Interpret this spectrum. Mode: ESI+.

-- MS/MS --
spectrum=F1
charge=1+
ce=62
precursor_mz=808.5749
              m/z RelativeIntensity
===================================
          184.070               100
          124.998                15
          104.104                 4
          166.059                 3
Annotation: Best ion formula, uncertain: C46H83NO8P+. Elutes at 11.2 min.
Peak assignments: 184.070: C9H12O4+•; 124.998: C2H6O4P+

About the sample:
Organism or sample type: Homo sapiens
Acquired on: Agilent 6550 QTOF
Material: follicular fluid
Method: RPLC positive mode
Clinical group: unexplained infertility
Run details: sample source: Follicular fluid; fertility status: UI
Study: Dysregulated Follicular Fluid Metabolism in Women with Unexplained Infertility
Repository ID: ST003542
